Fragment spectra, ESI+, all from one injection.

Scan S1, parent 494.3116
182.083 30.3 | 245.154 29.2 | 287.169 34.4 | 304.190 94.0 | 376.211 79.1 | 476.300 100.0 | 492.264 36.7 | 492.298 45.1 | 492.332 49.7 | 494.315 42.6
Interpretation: Tentative composition C27H44NO7+. (p = 0.58). RT 4.6 min.
Annotated peaks: m/z 494.315 C27H44NO7+ precursor; m/z 476.300 C27H42NO6+ (H2O lost); m/z 376.211 C21H30NO5+ (C6H14O2 lost); m/z 304.190 C18H26NO3+ (C9H18O4 lost); m/z 245.154 C16H21O2+; m/z 182.083 C9H12NO3+

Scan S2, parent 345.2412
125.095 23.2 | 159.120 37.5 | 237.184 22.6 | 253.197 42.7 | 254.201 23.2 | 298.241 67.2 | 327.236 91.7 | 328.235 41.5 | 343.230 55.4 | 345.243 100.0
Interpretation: Tentative composition C22H33O3+. Some main peaks are unassigned, so the spectrum may be mixed. RT 4.4 min.

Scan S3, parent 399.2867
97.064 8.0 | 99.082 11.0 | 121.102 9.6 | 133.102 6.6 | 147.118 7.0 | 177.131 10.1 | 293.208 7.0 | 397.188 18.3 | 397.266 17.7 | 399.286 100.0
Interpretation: Fragments with one fitting formula: 121.102 C9H13+, 99.082 C6H11O+. RT 4.6 min.

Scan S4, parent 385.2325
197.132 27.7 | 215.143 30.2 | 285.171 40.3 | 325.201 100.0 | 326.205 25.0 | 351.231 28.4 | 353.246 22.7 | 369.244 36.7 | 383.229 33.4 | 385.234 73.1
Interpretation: Tentative composition C22H34NaO4+. This ion alone may not settle the call. Some main peaks are unassigned, so the spectrum may be mixed. RT 4.5 min.

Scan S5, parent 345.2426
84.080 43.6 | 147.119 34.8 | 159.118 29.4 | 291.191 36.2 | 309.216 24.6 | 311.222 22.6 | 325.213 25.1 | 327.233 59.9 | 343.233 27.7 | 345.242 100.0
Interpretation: Losses from the precursor: H2O to 327.233. Fragments with one fitting formula: 84.080 C5H10N+. Commonly read as 84.080 (lysine or pipecolate immonium), though other structures fit. RT 4.4 min.

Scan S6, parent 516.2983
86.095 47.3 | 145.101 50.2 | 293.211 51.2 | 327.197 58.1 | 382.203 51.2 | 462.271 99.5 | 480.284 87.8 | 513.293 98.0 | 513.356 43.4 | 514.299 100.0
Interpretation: Tentative composition C26H46NO7S+. (p = 0.58). RT 4.6 min.
Ranked candidates for C26H45NO7S [M+H]+: CC(CCC(=O)NCCS(=O)(=O)O)C1CCC2C3CC(O)C4CC(O)CCC4(C)C3CC(O)C12C (6%); CC(CCC(=O)NCCS(=O)(=O)O)C1CCC2C3(O)CCC4CC(O)CCC4(C)C3CC(O)C12C (6%); taurohyocholic acid, CC(CCC(=O)NCCS(=O)(=O)O)C1CCC2C3C(O)C(O)C4CC(O)CCC4(C)C3CCC12C (3%); something else (85%)
Annotated peaks: m/z 462.271 C26H40NO4S+ (3 H2O lost); m/z 382.203 C20H32NO4S+ (C6H14O3 lost); m/z 327.197 C18H31O3S+ (C8H15NO4 lost); m/z 293.211 C18H29O3+; m/z 145.101 C11H13+; m/z 86.095 C5H12N+

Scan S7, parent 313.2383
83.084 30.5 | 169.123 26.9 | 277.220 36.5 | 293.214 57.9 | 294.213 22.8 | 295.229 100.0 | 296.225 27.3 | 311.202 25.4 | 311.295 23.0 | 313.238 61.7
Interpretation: Tentative composition C18H33O4+. RT 4.5 min.

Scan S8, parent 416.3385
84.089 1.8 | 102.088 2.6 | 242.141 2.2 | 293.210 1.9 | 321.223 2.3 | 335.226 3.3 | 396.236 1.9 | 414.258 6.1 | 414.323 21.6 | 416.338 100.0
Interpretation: Candidate ion formulas, none certain: C23H46NO5+ (score 0.09, explains 31%). RT 4.5 min.

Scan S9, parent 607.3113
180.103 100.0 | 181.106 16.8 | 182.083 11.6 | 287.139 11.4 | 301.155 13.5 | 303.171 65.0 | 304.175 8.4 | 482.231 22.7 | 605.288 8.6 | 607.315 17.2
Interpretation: Likely formula C33H42N4O7 ([M+H]+, ion C33H43N4O7+). Class: Tetrapyrroles and derivatives. (p = 0.85). RT 4.5 min.
Annotated peaks: m/z 607.315 C33H43N4O7+ precursor; m/z 303.171 C17H23N2O3+; m/z 301.155 C17H21N2O3+; m/z 287.139 C16H19N2O3+; m/z 182.083 C9H12NO3+; m/z 180.103 C10H14NO2+

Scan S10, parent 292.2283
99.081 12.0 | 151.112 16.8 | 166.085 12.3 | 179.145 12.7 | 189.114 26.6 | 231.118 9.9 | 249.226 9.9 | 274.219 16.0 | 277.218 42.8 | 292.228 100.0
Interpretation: Tentative composition C18H30NO2+. RT 4.4 min.

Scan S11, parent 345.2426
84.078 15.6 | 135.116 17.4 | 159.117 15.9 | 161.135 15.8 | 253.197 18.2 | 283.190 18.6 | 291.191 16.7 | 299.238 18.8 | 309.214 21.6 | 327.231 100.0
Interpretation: Losses from the precursor: H2O to 327.231, CH2O2 to 299.238. Fragments with one fitting formula: 159.117 C12H15+. RT 4.4 min.

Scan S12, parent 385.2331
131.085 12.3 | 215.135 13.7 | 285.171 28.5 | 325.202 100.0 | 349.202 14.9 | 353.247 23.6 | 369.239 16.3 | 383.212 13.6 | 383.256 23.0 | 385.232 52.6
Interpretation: Tentative composition C22H34NaO4+. This ion alone may not settle the call. Some main peaks are unassigned, so the spectrum may be mixed. RT 4.5 min.

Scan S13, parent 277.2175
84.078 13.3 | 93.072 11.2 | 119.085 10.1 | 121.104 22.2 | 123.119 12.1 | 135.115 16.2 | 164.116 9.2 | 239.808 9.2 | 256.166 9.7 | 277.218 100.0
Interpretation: Tentative composition C18H29O2+. RT 4.4 min.

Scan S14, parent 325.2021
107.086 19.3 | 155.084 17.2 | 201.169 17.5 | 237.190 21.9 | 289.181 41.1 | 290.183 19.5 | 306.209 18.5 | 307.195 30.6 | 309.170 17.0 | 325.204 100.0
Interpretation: Tentative composition C18H29O5+. This scan alone may not settle the call. RT 4.4 min.

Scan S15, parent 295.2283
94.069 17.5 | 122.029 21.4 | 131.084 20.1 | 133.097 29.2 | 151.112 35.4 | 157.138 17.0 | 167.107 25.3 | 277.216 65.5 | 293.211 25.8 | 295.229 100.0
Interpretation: Tentative composition C18H31O3+. Some main peaks are unassigned, so the spectrum may be mixed. RT 4.6 min.

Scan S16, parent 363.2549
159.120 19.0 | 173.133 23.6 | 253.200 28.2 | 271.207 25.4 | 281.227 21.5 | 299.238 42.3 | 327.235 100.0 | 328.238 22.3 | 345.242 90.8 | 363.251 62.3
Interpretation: Tentative composition C22H35O4+. (p = 0.87). RT 4.5 min.
Annotated peaks: m/z 363.251 C22H35O4+ precursor; m/z 345.242 C22H33O3+ (H2O lost); m/z 327.235 C22H31O2+ (2 H2O lost); m/z 299.238 C21H31O+ (CH2O2 + H2O lost); m/z 281.227 C21H29+ (CH6O4 lost); m/z 271.207 C19H27O+ (C3H8O3 lost); m/z 173.133 C13H17+ (C9H18O4 lost)

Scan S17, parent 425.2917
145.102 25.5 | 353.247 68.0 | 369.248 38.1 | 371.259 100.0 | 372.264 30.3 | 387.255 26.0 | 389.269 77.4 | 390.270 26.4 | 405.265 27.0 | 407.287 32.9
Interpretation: Likely formula C24H40O6 ([M+H]+, ion C24H41O6+). (p = 0.70). RT 4.6 min.
Annotated peaks: m/z 389.269 C24H37O4+ (2 H2O lost); m/z 371.259 C24H35O3+ (3 H2O lost); m/z 353.247 C24H33O2+ (H8O4 lost); m/z 145.102 C11H13+

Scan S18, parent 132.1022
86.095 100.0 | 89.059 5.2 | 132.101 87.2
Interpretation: Likely formula C6H13NO2 ([M+H]+, ion C6H14NO2+). This scan alone may not settle the call. (p = 0.87). RT 4.7 min.
Ranked candidates for C6H13NO2 [M+H]+: Leucine, CC(C)CC(N)C(=O)O (31%); something else (69%)
Annotated peaks: m/z 132.101 C6H14NO2+ precursor; m/z 89.059 C4H9O2+ (C2H5N lost); m/z 86.095 C5H12N+ (CH2O2 lost)

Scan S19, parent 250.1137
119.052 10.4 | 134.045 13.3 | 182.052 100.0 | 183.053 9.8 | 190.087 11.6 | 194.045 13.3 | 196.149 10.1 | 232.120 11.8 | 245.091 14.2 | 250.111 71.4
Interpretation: Tentative composition C11H16N5S+. This scan alone may not settle the call. Some main peaks are unassigned, so the spectrum may be mixed. RT 4.6 min.

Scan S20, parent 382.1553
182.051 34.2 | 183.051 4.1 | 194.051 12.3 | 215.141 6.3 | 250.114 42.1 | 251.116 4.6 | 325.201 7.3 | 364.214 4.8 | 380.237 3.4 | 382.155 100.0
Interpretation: Tentatively CSc1nc(NCC=C(C)C)c2ncn(C3OC(CO)C(O)C3O)c2n1 (C16H23N5O4S, [M+H]+). (p = 0.55). RT 4.6 min.
Ranked candidates for C16H23N5O4S [M+H]+: CSc1nc(NCC=C(C)C)c2ncn(C3OC(CO)C(O)C3O)c2n1 (55%); C=C(C)CCNc1nc(SC)nc2c1ncn2C1OC(CO)C(O)C1O (3%); something else (42%)
Annotated peaks: m/z 382.155 C16H24N5O4S+ precursor; m/z 250.114 C11H16N5S+ (C5H8O4 lost); m/z 183.051 C6H7N4O3+ (C10H17NOS lost)

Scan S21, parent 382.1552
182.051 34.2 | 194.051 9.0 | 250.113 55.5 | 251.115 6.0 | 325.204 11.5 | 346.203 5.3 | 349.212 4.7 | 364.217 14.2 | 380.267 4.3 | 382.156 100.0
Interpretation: Likely formula C16H23N5O4S ([M+H]+, ion C16H24N5O4S+). (p = 0.75). RT 4.6 min.
Ranked candidates for C16H23N5O4S [M+H]+: CSc1nc(NCC=C(C)C)c2ncn(C3OC(CO)C(O)C3O)c2n1 (48%); C=C(C)CCNc1nc(SC)nc2c1ncn2C1OC(CO)C(O)C1O (5%); something else (47%)
Annotated peaks: m/z 382.156 C16H24N5O4S+ precursor; m/z 250.113 C11H16N5S+ (C5H8O4 lost); m/z 182.051 C6H8N5S+

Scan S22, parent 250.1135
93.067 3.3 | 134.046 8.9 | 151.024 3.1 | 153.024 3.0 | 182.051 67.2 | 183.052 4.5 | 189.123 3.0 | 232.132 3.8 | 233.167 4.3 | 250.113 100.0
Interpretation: Tentatively N-(3-methylbut-2-enyl)-2-methylsulfanyl-7H-purin-6-amine, CSc1nc(NCC=C(C)C)c2[nH]cnc2n1 (C11H15N5S, [M+H]+). This scan alone may not settle the call. (p = 0.54). RT 4.5 min.
Ranked candidates for C11H15N5S [M+H]+: N-(3-methylbut-2-enyl)-2-methylsulfanyl-7H-purin-6-amine, CSc1nc(NCC=C(C)C)c2[nH]cnc2n1 (54%); something else (46%)
Annotated peaks: m/z 250.113 C11H16N5S+ precursor; m/z 182.051 C6H8N5S+ (C5H8 lost); m/z 153.024 C5H5N4S+ (C6H11N lost); m/z 134.046 C5H4N5+ (C6H12S lost)

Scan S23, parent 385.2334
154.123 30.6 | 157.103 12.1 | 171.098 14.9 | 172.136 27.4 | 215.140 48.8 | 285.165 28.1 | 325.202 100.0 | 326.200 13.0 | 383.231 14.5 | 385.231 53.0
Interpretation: Tentative composition C22H34NaO4+. This ion alone may not settle the call. Some main peaks are unassigned, so the spectrum may be mixed. RT 4.5 min.

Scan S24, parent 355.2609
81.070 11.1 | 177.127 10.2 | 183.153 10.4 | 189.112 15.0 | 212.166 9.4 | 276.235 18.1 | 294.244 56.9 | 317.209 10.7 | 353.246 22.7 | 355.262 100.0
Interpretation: The ion is C24H35O2+. This scan alone may not settle the call. RT 4.5 min.

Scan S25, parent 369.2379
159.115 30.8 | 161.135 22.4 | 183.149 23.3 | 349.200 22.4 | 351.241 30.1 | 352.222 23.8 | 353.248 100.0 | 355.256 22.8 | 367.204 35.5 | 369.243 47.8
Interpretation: Unassigned. RT 4.6 min.

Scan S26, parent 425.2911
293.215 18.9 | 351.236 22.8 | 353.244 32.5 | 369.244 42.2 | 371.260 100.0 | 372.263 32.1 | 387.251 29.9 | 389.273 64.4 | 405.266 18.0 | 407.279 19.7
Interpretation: Tentative composition C24H41O6+. RT 4.6 min.

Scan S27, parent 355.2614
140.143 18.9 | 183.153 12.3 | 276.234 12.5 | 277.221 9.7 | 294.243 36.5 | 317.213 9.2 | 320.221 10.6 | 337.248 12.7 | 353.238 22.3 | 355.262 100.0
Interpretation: Tentative composition C24H35O2+. This scan alone may not settle the call. RT 4.5 min.

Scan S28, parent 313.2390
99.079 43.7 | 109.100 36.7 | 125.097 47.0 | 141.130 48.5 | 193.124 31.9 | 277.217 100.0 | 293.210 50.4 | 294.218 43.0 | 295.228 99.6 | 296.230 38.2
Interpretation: Losses from the precursor: H2O to 295.228, 2 H2O to 277.217. RT 4.5 min.

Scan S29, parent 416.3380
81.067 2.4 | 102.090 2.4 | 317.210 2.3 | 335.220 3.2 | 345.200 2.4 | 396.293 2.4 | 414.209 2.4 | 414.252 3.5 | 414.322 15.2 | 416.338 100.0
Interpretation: Tentative composition C23H46NO5+. The call may need more than this one scan. RT 4.5 min.

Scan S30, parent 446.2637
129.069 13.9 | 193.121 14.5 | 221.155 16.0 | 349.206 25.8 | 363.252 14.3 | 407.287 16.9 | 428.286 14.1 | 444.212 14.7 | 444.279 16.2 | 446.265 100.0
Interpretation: Likely formula C22H37N3O5 ([M+Na]+, ion C22H37N3NaO5+). This ion alone may not settle the call. (p = 0.91). RT 4.7 min.
Annotated peaks: m/z 446.265 C22H37N3NaO5+ precursor; m/z 221.155 C14H21O2+

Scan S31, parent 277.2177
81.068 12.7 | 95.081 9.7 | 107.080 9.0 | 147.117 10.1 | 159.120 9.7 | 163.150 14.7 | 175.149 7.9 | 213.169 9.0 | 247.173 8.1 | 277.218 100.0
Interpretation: Tentative composition C18H29O2+. This scan alone may not settle the call. RT 4.5 min.

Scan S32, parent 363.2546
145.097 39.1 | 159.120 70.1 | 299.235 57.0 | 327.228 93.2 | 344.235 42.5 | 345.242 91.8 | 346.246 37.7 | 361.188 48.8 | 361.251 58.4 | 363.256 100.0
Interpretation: Tentative composition C22H35O4+. Some main peaks are unassigned, so the spectrum may be mixed. RT 4.5 min.

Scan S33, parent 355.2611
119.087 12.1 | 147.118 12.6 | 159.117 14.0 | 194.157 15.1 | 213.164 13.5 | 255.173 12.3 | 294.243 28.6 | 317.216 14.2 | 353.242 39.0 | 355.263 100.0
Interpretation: The ion is C24H35O2+. This scan alone may not settle the call. RT 4.4 min.

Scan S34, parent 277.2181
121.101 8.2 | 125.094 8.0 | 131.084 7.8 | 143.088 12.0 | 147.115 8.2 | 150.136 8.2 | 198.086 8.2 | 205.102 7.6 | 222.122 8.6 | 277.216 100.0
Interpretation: Tentative composition C18H29O2+. This scan alone may not settle the call. RT 4.4 min.

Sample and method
Organism or sample type: Mus musculus
Acquired on: maXis
Study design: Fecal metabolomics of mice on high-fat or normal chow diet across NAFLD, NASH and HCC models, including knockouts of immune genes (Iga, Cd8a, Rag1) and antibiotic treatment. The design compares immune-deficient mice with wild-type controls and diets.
Genotype: Cd8a knockout
Antibiotics: none
Strain: C57Bl/6
Method: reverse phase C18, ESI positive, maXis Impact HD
Material: feces
Health: NASH, obesity, CD8KO
Treatment: high-fat diet
Time: 6 months
Extract: ethanol-water (9:1)
Title: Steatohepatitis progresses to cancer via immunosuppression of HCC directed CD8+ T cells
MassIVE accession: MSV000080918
